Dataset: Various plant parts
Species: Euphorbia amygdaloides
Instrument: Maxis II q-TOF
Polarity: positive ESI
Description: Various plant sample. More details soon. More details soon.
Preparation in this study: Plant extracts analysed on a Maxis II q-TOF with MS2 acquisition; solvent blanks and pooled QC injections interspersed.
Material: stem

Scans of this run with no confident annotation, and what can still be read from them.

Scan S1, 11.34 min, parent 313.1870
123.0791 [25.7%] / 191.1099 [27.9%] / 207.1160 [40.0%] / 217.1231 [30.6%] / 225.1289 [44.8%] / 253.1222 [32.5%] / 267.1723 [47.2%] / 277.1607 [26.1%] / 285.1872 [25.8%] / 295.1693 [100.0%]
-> No confident formula. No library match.

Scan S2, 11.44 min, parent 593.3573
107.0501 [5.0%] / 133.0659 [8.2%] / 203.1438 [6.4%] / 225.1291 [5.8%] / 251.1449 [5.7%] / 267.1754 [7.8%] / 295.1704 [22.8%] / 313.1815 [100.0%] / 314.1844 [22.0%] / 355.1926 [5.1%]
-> Formula candidates: C29H53O12+, score 0.08. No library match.

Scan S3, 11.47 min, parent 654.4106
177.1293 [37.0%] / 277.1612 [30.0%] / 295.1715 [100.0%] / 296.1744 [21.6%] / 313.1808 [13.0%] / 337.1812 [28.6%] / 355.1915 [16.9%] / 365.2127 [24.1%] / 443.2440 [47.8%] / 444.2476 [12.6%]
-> Formula candidates: C33H62NNaO8P+, score 0.30. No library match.

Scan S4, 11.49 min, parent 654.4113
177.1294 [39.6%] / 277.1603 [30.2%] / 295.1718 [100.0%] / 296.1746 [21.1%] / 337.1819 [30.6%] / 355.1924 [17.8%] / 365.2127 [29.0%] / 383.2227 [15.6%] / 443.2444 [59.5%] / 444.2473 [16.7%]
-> Formula candidates: C35H61NO8P+, score 0.09. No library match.

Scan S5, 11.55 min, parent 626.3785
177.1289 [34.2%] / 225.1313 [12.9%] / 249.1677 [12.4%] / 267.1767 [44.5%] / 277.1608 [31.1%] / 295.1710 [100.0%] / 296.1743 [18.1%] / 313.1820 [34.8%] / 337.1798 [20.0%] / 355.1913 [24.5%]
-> Formula candidates: C33H57NO8P+, score 0.15. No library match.

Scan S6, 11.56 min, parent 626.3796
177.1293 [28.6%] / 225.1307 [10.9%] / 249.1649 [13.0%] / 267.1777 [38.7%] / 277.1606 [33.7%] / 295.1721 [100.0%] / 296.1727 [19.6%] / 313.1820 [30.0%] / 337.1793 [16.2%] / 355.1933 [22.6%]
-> Formula candidates: C33H57NO8P+, score 0.18. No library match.

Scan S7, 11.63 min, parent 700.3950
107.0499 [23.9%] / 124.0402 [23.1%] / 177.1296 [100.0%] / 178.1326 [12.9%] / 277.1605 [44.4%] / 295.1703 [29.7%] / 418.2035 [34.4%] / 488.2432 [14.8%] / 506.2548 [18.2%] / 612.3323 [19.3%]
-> No confident formula. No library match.

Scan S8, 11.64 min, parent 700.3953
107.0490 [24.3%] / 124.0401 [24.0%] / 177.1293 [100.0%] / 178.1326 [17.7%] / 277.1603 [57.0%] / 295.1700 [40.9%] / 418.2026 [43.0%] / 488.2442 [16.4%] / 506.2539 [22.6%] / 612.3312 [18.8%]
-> No confident formula. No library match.

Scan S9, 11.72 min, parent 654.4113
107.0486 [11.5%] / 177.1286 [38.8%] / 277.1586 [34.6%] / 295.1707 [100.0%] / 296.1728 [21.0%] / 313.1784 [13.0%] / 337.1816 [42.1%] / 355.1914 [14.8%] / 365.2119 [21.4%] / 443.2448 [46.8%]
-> Formula candidates: C35H61NO8P+, score 0.14. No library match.

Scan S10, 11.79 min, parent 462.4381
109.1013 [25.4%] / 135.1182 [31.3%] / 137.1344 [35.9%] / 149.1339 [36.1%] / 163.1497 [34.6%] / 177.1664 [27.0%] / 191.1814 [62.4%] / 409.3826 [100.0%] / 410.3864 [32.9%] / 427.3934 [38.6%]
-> Low-mass fragments fit 163.1497 C12H19+, 149.1339 C11H17+, 135.1182 C10H15+. No confident formula. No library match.

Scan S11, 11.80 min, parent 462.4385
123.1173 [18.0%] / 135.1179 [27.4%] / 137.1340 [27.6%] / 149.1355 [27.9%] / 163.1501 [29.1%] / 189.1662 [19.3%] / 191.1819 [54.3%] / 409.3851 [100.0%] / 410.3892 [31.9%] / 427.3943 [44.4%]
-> Low-mass fragments fit 137.1340 C10H17+, 135.1179 C10H15+, 123.1173 C9H15+. No confident formula. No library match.

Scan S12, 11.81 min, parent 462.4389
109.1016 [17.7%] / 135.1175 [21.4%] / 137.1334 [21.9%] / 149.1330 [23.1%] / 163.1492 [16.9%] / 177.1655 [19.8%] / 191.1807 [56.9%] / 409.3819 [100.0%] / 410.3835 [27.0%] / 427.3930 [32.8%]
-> Low-mass fragments fit 163.1492 C12H19+, 149.1330 C11H17+, 137.1334 C10H17+, 135.1175 C10H15+, 109.1016 C8H13+. No confident formula. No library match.

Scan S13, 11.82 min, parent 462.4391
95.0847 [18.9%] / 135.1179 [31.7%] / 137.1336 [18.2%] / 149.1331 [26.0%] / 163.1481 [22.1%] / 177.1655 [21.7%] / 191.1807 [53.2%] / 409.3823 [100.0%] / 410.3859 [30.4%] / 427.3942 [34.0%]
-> Low-mass fragments fit 149.1331 C11H17+, 137.1336 C10H17+, 135.1179 C10H15+. No confident formula. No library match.

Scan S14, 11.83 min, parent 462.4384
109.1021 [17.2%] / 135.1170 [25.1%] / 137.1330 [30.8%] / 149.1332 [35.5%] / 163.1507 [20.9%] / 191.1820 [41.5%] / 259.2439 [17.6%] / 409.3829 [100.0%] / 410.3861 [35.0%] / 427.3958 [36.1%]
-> Low-mass fragments fit 149.1332 C11H17+, 137.1330 C10H17+, 109.1021 C8H13+. No confident formula. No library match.

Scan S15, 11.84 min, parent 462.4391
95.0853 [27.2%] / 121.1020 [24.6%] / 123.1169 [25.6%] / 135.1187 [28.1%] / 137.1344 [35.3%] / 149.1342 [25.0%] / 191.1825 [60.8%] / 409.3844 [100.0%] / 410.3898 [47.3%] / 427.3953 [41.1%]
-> Low-mass fragments fit 121.1020 C9H13+. No confident formula. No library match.

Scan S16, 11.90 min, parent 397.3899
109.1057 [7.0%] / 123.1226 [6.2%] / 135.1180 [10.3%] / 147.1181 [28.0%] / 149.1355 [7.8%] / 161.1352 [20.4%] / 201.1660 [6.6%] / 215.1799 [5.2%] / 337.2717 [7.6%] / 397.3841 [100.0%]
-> Low-mass fragments fit 135.1180 C10H15+. No confident formula. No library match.

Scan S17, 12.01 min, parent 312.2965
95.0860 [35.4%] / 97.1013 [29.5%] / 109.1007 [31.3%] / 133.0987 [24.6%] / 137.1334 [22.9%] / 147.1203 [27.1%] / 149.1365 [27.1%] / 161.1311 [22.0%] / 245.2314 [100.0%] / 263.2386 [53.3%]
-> Low-mass fragments fit 97.1013 C7H13+, 95.0860 C7H11+. No confident formula. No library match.

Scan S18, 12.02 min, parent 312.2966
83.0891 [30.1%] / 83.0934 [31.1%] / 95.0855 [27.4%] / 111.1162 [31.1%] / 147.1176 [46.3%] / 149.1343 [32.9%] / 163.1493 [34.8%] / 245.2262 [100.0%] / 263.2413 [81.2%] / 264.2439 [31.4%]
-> Low-mass fragments fit 111.1162 C8H15+. No confident formula. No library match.

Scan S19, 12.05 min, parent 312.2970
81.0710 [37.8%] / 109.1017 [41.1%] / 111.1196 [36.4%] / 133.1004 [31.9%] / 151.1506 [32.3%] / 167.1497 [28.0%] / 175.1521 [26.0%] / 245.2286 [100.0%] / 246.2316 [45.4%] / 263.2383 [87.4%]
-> Low-mass fragments fit 109.1017 C8H13+, 81.0710 C6H9+. No confident formula. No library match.

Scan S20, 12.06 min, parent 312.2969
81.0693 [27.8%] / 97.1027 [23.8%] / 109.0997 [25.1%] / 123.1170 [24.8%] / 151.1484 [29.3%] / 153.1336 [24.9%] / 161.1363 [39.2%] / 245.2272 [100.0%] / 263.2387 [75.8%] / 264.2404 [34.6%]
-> Low-mass fragments fit 97.1027 C7H13+. No confident formula. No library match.

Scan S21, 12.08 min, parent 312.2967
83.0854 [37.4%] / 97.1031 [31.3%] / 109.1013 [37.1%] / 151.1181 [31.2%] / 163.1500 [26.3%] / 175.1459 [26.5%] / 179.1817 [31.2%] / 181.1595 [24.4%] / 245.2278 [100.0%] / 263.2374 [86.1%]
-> Low-mass fragments fit 83.0854 C6H11+. No confident formula. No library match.

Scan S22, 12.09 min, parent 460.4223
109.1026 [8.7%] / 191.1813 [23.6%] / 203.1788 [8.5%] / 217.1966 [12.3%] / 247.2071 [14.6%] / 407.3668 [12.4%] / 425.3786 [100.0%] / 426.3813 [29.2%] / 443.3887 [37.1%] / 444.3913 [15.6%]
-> Low-mass fragments fit 109.1026 C8H13+. No confident formula. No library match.

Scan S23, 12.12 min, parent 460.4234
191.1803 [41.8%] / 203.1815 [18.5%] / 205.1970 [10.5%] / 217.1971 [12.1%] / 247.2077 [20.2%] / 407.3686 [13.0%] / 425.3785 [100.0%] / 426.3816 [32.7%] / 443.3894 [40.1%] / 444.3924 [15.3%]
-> No confident formula. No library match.

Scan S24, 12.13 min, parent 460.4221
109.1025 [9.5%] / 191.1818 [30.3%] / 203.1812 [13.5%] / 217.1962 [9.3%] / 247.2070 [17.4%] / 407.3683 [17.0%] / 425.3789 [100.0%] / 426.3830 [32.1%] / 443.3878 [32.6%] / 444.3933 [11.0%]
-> Low-mass fragments fit 109.1025 C8H13+. No confident formula. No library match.

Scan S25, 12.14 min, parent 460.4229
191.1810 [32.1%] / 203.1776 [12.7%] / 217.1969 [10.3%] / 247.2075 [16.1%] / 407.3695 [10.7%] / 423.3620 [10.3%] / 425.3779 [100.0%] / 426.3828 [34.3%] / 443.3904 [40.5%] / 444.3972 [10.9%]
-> No confident formula. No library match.

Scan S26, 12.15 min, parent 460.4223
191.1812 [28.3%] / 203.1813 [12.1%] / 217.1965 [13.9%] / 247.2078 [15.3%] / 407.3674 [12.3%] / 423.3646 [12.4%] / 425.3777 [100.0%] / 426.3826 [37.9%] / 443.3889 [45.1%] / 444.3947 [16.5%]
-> No confident formula. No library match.

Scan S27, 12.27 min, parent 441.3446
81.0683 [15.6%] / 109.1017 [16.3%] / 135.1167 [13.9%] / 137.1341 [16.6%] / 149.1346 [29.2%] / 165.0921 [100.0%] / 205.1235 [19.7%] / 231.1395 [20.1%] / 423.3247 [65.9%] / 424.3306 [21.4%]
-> Low-mass fragments fit 137.1341 C10H17+, 109.1017 C8H13+. No confident formula. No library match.

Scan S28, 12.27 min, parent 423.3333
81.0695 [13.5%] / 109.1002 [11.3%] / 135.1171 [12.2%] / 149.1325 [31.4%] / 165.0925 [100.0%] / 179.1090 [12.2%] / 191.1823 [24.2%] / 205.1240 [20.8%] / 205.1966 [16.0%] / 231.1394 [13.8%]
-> Low-mass fragments fit 135.1171 C10H15+. No confident formula. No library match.

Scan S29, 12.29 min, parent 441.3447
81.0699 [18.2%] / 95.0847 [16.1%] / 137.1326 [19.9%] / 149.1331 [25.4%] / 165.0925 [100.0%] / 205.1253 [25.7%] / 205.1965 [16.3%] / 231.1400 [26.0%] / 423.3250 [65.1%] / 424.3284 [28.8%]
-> Low-mass fragments fit 149.1331 C11H17+. No confident formula. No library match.

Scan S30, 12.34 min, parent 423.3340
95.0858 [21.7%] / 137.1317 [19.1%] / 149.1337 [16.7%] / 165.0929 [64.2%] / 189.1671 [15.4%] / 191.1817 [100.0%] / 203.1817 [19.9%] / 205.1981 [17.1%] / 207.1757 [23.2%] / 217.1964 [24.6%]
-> Low-mass fragments fit 149.1337 C11H17+, 95.0858 C7H11+. No confident formula. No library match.

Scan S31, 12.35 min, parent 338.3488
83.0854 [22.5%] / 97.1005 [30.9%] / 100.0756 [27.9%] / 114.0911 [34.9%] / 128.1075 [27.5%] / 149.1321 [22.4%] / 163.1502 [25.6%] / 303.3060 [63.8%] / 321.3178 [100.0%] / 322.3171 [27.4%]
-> Low-mass fragments fit 97.1005 C7H13+, 83.0854 C6H11+. No confident formula. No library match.

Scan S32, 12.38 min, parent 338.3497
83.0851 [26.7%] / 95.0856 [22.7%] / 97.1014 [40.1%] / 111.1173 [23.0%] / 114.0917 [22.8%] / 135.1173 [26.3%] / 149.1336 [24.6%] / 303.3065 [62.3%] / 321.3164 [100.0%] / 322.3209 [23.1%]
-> Low-mass fragments fit 135.1173 C10H15+, 111.1173 C8H15+, 97.1014 C7H13+, 83.0851 C6H11+. No confident formula. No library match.

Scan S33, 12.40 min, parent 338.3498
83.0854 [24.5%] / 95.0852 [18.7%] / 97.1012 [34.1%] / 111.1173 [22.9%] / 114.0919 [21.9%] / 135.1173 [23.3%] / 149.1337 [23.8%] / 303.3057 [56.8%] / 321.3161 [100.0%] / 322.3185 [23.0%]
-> Low-mass fragments fit 135.1173 C10H15+, 111.1173 C8H15+, 97.1012 C7H13+, 83.0854 C6H11+. No confident formula. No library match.

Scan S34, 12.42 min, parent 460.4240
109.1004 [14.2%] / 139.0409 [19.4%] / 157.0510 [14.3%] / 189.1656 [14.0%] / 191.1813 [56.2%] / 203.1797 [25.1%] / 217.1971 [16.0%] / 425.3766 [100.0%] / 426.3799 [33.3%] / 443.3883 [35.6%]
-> Formula candidates: C29H54N3O+, score 0.15. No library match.
